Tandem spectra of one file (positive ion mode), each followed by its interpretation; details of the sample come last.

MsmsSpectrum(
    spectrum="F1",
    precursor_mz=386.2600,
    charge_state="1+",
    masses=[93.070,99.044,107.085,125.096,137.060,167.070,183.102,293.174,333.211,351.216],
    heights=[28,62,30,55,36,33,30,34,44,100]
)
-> By mass alone: 107.085 C8H11+, 93.070 C7H9+. Elutes at 3.6 min.

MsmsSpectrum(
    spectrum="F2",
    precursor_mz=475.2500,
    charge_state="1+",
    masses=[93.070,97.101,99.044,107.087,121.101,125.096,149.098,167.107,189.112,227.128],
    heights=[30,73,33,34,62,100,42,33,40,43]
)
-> Candidate ion formulas, none certain: C27H39O5S+, score 0.24. By mass alone: 121.101 C9H13+, 107.087 C8H11+, 97.101 C7H13+, 93.070 C7H9+. Elutes at 3.5 min.

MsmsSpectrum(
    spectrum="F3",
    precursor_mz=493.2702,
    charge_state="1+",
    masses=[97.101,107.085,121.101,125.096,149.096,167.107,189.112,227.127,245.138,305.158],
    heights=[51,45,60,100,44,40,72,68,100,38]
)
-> Candidate ion formulas, none certain: C29H37N2O5+, score 0.40. By mass alone: 121.101 C9H13+, 97.101 C7H13+. Elutes at 3.4 min.

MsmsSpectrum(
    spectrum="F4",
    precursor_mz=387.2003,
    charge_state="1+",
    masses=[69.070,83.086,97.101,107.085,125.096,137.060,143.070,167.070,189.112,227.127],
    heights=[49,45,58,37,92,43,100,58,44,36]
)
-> Candidate ion formulas, none certain: C19H31O8+, score 0.30. By mass alone: 107.085 C8H11+, 97.101 C7H13+, 83.086 C6H11+, 69.070 C5H9+. Elutes at 3.5 min.

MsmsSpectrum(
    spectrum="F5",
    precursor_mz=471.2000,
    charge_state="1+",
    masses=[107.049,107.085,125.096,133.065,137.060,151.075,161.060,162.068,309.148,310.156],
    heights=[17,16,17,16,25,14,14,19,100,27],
    assignment=["C7H7O+","C8H11+","","C9H9O+","C8H9O2+","C9H11O2+","C10H9O2+","","C20H21O3+ loss of C6H10O5",""]
)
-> Tentative composition C26H31O8+. Elutes at 3.5 min.

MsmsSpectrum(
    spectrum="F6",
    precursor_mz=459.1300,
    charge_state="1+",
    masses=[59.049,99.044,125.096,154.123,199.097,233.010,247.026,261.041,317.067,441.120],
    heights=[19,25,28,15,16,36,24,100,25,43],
    assignment=["C3H7O+","C5H7O2+","","C9H16NO+","","","","","","C16H21N6O7S+ loss of H2O"]
)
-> Tentative composition C16H23N6O8S+. The call may need more than this one scan. Elutes at 3.5 min.
Chance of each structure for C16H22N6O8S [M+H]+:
  CSc1nc(NC(=O)NC(C(=O)O)C(C)O)c2ncn(C3OC(CO)C(O)C3O)c2n1: 39%
  other: 61%

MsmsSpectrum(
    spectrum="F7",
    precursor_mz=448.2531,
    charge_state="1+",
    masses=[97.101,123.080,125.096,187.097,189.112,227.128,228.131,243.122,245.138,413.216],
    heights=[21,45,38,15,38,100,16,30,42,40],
    assignment=["C7H13+","","","C9H15O4+","C9H17O4+","C12H19O4+","","C12H19O5+","C12H21O5+","C21H33O8+ loss of H2O + NH3"]
)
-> Tentative composition C21H38NO9+. Elutes at 3.6 min.

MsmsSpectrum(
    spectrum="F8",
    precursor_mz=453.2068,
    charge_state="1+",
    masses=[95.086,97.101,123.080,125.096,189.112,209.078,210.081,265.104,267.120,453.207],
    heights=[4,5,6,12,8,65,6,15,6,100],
    assignment=["C7H11+","C7H13+","","","C9H17O4+","C9H14NaO4+","","C12H18NaO5+ loss of C9H16O4","","C21H34NaO9+ (precursor)"]
)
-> C21H34NaO9+; most likely C21H34O9 as [M+Na]+. No structure assigned. Elutes at 3.6 min.

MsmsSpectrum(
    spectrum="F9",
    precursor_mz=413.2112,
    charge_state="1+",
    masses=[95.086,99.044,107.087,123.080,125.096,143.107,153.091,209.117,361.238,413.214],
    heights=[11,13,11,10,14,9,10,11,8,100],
    assignment=["C7H11+","C5H7O2+","C8H11+","","","C8H15O2+","C9H13O2+","C12H17O3+","","C19H34NaO8+ (precursor)"]
)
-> Tentative composition C19H34NaO8+. A better scan would help confirm this. Elutes at 3.5 min.

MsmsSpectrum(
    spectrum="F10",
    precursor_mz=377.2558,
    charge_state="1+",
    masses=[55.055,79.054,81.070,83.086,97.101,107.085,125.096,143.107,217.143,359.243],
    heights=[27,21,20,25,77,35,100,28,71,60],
    assignment=["C4H7+","C6H7+","C6H9+","C6H11+","C7H13+","C8H11+","","C8H15O2+","C11H21O4+ loss of C8H16O3","C19H35O6+ loss of H2O"]
)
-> Tentative composition C19H37O7+. Elutes at 3.6 min.

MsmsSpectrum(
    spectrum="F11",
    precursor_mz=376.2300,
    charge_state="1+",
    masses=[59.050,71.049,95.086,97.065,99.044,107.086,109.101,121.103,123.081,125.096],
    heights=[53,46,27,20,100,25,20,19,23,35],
    assignment=["C3H7O+","C4H7O+","C7H11+","C6H9O+","C5H7O2+","C8H11+","C8H13+","C9H13+","",""]
)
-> C18H34NO7+; most likely C18H30O7 as [M+NH4]+. No structure assigned. A better scan would help confirm this. Elutes at 3.6 min.

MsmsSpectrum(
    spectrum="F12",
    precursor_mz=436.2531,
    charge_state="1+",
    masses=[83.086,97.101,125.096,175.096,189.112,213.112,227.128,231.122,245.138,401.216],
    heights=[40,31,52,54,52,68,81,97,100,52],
    assignment=["C6H11+","C7H13+","","C8H15O4+","C9H17O4+","C11H17O4+","C12H19O4+","C11H19O5+","C12H21O5+ loss of C8H17NO4","C20H33O8+ loss of H2O + NH3"]
)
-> Tentative composition C20H38NO9+. Elutes at 3.6 min.

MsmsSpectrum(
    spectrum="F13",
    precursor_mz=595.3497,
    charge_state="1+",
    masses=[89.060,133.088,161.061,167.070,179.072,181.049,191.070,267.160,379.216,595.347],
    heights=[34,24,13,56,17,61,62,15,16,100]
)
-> By mass alone: 89.060 C4H9O2+. Elutes at 3.5 min.

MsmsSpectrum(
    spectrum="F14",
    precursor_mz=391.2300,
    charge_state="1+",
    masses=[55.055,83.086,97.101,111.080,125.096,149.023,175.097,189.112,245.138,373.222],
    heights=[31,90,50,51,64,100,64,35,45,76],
    assignment=["C4H7+","C6H11+","C7H13+","C7H11O+","","C8H5O3+","C8H15O4+","C9H17O4+","C12H21O5+ loss of C7H14O3","C19H33O7+ loss of H2O"]
)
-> Tentative composition C19H35O8+. Elutes at 3.5 min.

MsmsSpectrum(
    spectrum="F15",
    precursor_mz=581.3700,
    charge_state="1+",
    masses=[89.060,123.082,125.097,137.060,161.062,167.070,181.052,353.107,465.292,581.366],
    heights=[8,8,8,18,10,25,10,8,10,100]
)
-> By mass alone: 89.060 C4H9O2+. Elutes at 3.6 min.

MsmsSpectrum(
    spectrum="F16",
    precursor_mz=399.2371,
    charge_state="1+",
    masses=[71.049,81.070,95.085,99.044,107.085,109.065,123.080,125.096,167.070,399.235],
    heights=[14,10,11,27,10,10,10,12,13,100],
    assignment=["C4H7O+","C6H9+","C7H11+","C5H7O2+","C8H11+","C7H9O+","","","C9H11O3+","C21H35O7+ (precursor)"]
)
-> Tentative composition C21H35O7+. A better scan would help confirm this. Elutes at 3.6 min.

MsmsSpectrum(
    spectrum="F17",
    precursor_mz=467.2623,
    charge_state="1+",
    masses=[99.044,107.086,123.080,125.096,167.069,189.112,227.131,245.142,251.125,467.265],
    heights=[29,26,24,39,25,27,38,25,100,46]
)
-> By mass alone: 107.086 C8H11+. Elutes at 3.6 min.

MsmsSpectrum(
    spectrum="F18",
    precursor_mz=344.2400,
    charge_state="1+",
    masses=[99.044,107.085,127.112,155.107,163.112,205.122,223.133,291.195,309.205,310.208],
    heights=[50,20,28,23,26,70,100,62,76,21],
    assignment=["C5H7O2+","C8H11+","C8H15O+","C9H15O2+ loss of C9H19NO3","C11H15O+ loss of C7H19NO4","","","C18H27O3+ loss of 2 H2O + NH3","C18H29O4+ loss of H2O + NH3",""]
)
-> C18H34NO5+; most likely C18H30O5 as [M+NH4]+. No structure assigned. A better scan would help confirm this. Elutes at 3.6 min.

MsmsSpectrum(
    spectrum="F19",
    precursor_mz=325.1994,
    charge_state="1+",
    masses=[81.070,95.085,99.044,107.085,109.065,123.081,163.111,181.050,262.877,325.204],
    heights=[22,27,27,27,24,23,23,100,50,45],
    assignment=["C6H9+","C7H11+","C5H7O2+","C8H11+","C7H9O+","","C11H15O+ loss of C7H14O4","C9H9O4+ loss of C9H20O","","C18H29O5+ (precursor)"]
)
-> Tentative composition C18H29O5+. Elutes at 3.4 min.
Chance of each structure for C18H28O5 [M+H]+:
  Hymeglusin, CC(=CC(=O)O)C=C(C)CC(C)CCCCC1OC(=O)C1CO: 14%
  other: 86%

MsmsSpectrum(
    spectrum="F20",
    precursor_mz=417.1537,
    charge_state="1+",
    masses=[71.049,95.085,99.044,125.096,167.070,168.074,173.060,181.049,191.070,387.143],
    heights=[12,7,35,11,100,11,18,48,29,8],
    assignment=["C4H7O+","C7H11+","C5H7O2+","","C9H11O3+","","C11H9O2+","C9H9O4+","C11H11O3+","C21H23O7+ loss of CH2O"]
)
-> C22H25O8+; most likely C22H24O8 as [M+H]+. No structure assigned. Elutes at 3.6 min.
Chance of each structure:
  COc1cc(C2OCC3C(c4cc(OC)c5c(c4)OCO5)OCC23)cc(OC)c1O as [M+H]+: 7%
  COc1cc(C2OCC3C(c4cc(OC)c(O)c(OC)c4)OCC23)cc(C=O)c1O as [M+H]+: 4%
  Ciwujiatone, COc1cc(C(=O)C2COC(c3cc(OC)c(O)c(OC)c3)C2CO)cc(OC)c1O as [M+H-H2O]+: 4%
  1-Acetoxypinoresinol, COc1cc(C2OCC3(OC(C)=O)C(c4ccc(O)c(OC)c4)OCC23)ccc1O as [M+H]+: 4%
  other: 81%

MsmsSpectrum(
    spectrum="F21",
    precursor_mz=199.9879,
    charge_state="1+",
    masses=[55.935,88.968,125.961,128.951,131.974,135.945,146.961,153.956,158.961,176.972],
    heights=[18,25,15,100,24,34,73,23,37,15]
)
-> Likely inorganic or metal-containing ion. Elutes at 3.5 min.

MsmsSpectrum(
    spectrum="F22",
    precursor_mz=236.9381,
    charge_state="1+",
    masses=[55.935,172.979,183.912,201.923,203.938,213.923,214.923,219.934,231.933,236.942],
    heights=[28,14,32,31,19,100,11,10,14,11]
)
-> Likely inorganic or metal-containing ion. Elutes at 3.5 min.

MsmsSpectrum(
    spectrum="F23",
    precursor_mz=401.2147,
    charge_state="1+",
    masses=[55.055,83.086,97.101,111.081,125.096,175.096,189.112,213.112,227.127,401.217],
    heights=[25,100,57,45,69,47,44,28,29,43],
    assignment=["C4H7+","C6H11+","C7H13+","C7H11O+","","C8H15O4+","C9H17O4+","C11H17O4+ loss of C9H16O4","C12H19O4+ loss of C8H14O4","C20H33O8+ (precursor)"]
)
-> Tentative composition C20H33O8+. Elutes at 3.6 min.

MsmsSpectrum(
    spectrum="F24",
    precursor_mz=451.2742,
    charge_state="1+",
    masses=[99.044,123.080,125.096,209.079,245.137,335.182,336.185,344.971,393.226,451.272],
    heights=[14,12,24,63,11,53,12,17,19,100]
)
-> No annotation. Elutes at 3.6 min.

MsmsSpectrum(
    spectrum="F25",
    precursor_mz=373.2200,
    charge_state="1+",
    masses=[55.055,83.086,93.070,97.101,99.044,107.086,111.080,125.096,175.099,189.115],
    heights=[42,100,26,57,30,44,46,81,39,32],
    assignment=["C4H7+","C6H11+","C7H9+","C7H13+","C5H7O2+","C8H11+","C7H11O+","","",""]
)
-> Tentative composition C19H33O7+. Elutes at 3.5 min.

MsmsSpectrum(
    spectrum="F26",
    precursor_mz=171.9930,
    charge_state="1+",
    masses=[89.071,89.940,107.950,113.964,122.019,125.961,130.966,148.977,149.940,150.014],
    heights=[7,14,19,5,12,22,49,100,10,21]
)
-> Likely inorganic or metal-containing ion. Elutes at 3.6 min.

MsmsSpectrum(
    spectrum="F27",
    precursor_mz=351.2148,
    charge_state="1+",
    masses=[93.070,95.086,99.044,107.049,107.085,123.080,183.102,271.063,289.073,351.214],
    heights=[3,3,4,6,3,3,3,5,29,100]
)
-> Tentative composition C20H31O5+. Elutes at 3.4 min.

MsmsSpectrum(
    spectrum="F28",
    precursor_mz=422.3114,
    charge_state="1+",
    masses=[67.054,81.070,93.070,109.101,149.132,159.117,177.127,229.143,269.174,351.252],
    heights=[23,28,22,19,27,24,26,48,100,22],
    assignment=["C5H7+","C6H9+","C7H9+","C8H13+","C11H17+","C12H15+","C12H17O+","C12H21O4+ loss of C9H23NO3","","C21H35O4+ loss of H9NO3"]
)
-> The ion is C21H44NO7+. Class: Fatty Acyls. Elutes at 3.5 min.

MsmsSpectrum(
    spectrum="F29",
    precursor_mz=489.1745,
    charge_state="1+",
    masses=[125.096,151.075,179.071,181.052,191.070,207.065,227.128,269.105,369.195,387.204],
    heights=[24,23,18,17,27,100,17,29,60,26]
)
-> Unknown. Elutes at 3.5 min.

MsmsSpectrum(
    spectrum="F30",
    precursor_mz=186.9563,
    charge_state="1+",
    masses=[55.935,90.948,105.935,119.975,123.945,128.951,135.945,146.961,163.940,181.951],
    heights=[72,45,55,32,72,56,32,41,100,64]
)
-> Likely inorganic or metal-containing ion. Elutes at 3.5 min.

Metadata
Organism: Homo sapiens
Instrument: Q Exactive
Preparation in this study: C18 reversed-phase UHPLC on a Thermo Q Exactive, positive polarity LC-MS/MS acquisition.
Method: C18 RP-UHPLC, positive mode, Q Exactive
Material: feces
Study: ONR HumanStudy
